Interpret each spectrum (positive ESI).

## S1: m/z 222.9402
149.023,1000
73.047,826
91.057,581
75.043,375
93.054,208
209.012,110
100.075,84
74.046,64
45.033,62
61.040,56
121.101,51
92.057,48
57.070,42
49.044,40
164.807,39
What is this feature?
No confident formula. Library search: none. Retention 562 s.

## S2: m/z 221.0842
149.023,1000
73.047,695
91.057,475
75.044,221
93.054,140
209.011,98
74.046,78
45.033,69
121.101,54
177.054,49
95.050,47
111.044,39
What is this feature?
Fragments with one fitting formula: 75.044 C3H7O2+, 45.033 C2H5O+. No confident formula. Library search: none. Retention 572 s.

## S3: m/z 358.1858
99.044,1000 (C5H7O2+)
100.047,317
259.173,207
102.091,156
123.117,136 (C9H15+)
73.047,113
258.170,108 (C13H24NO4+)
55.018,96 (C3H3O+)
144.138,95
124.120,89
178.032,84
123.042,67
322.844,66
110.147,64
177.089,63
57.070,57 (C4H9+)
145.141,56
81.070,56 (C6H9+)
99.081,54 (C6H11O+)
55.054,50 (C4H7+)
138.135,50
120.128,46
Identity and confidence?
Ion formula probably C17H28NO7+. Retention 576 s.
Candidates for C17H24O7 [M+NH4]+, with the chance of each: CC(=O)OC1C=C(CO)C(=O)C(OC(=O)C(C)=CCO)C1C(C)C, p=0.13; not listed, p=0.87

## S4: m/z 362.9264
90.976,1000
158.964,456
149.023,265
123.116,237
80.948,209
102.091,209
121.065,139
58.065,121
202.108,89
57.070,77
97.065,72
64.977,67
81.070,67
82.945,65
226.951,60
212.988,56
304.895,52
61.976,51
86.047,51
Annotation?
Probably not a sample metabolite as such: salt cluster ion, C5H5O10Na6+. Retention 561 s.

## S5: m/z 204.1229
85.028,1000 (C4H5O2+)
60.081,104 (C3H10N+)
125.008,49
125.019,43
111.904,42
What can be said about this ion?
[M]+ of C9H18NO4; probably Acetylcarnitine, CC(=O)OC(CC(=O)O)C[N+](C)(C)C or a near isomer. Retention 566 s.
Candidates for C9H18NO4 [M]+, with the chance of each: Acetylcarnitine, CC(=O)OC(CC(=O)O)C[N+](C)(C)C, p=0.48; not listed, p=0.52

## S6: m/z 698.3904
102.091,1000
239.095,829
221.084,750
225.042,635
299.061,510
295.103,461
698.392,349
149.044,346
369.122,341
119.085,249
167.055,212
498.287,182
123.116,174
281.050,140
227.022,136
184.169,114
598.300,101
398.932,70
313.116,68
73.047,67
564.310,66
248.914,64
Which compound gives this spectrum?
Fragments with one fitting formula: 149.044 C5H9O5+, 123.116 C9H15+, 119.085 C9H11+, 102.091 C5H12NO+. No confident formula. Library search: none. Retention 579 s.

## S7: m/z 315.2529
102.091,1000
123.116,502 (C9H15+)
139.111,424 (C9H15O+)
81.070,321 (C6H9+)
55.018,277 (C3H3O+)
91.054,275 (C7H7+)
121.101,258 (C9H13+)
193.138,247
202.107,245
185.117,227 (C10H17O3+)
203.128,215 (C10H19O4+)
57.070,187 (C4H9+)
92.057,181
149.059,159
226.115,159
135.002,158
133.065,142 (C9H9O+)
71.085,132 (C5H11+)
145.049,122 (C6H9O4+)
85.028,117 (C4H5O2+)
246.133,98
149.024,94
Which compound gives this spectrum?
Ion C18H35O4+, likely [M+H]+ of C18H34O4; structure open. Retention 561 s.
Candidates for C18H34O4 [M+H]+, with the chance of each: Dibutyl sebacate, CCCCOC(=O)CCCCCCCCC(=O)OCCCC, p=0.06; 10-octoxy-10-oxodecanoic acid, CCCCCCCCOC(=O)CCCCCCCCC(=O)O, p=0.06; not listed, p=0.88

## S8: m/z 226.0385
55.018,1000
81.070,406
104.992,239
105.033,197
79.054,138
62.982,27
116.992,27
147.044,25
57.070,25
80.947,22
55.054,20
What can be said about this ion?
Fragments with one fitting formula: 81.070 C6H9+, 79.054 C6H7+, 55.018 C3H3O+. Tentative formulas, best first: C10H9KN3O+ (score 0.14, explains 59%); C9H9ClN3O2+ (score 0.11, explains 63%); C6H12NO6S+ (score 0.10, explains 50%). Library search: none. Retention 563 s.

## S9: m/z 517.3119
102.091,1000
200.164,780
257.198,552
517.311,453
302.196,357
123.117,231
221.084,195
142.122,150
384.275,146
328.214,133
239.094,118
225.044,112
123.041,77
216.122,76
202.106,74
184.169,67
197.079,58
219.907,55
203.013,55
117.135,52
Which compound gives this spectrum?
Fragments with one fitting formula: 142.122 C8H16NO+, 123.117 C9H15+, 102.091 C5H12NO+. No confident formula. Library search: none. Retention 576 s.

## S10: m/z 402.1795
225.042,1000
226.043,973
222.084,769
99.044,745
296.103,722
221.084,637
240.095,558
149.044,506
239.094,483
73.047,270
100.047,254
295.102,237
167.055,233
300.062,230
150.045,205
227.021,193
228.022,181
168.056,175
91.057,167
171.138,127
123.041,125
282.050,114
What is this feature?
Fragments with one fitting formula: 171.138 C10H19O2+, 149.044 C5H9O5+, 99.044 C5H7O2+. No confident formula. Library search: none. Retention 567 s.

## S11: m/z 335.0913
121.028,1000 (C7H5O2+)
241.049,397 (C14H9O4+)
80.948,299
335.091,229 (C20H15O5+ precursor)
149.023,154 (C8H5O3+)
123.117,101
84.080,74
102.091,73
202.106,71
145.050,61
244.080,56
154.902,53
129.164,51
Which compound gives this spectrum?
Ion C20H15O5+, likely [M+H]+ of C20H14O5; structure open. Retention 572 s.
Candidates for C20H14O5 [M+H]+, with the chance of each: O=C(c1ccc(O)cc1)c1ccc(O)c(C(=O)c2ccc(O)cc2)c1, p=0.34; 7-hydroxy-3,3-bis(4-hydroxyphenyl)-2-benzofuran-1-one, O=C1OC(c2ccc(O)cc2)(c2ccc(O)cc2)c2cccc(O)c21, p=0.05; 4-hydroxy-3,3-bis(4-hydroxyphenyl)-2-benzofuran-1-one, O=C1OC(c2ccc(O)cc2)(c2ccc(O)cc2)c2c(O)cccc21, p=0.05; O=C(c1ccc(O)cc1)c1cc(O)cc(C(=O)c2ccc(O)cc2)c1, p=0.04; not listed, p=0.52

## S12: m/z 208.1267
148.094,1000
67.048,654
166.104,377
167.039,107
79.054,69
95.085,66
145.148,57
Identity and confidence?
No confident formula. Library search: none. Retention 561 s.

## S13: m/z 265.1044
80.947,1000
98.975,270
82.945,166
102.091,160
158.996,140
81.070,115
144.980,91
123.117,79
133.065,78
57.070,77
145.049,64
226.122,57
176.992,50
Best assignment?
Fragments with one fitting formula: 123.117 C9H15+, 81.070 C6H9+, 57.070 C4H9+. No confident formula. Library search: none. Retention 560 s.

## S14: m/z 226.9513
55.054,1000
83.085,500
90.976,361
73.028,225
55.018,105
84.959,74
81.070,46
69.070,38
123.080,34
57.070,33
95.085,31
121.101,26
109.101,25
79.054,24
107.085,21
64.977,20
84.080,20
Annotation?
No confident formula. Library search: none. Retention 569 s.

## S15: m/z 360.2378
102.091,1000 (C5H12NO+)
159.065,404 (C7H11O4+)
123.116,354 (C9H15+)
216.123,269 (C10H18NO4+)
99.044,241 (C5H7O2+)
260.112,229 (C11H18NO6+)
163.075,213 (C10H11O2+)
84.080,75 (C5H10N+)
81.069,72 (C6H9+)
176.090,63 (C7H14NO4+)
100.046,58
114.053,49
62.060,48 (C2H8NO+)
Which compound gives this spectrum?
Ion formula probably C18H34NO6+. Retention 571 s.

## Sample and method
Organism or sample type: Homo sapiens
MS platform: Orbitrap Eclipse
Material: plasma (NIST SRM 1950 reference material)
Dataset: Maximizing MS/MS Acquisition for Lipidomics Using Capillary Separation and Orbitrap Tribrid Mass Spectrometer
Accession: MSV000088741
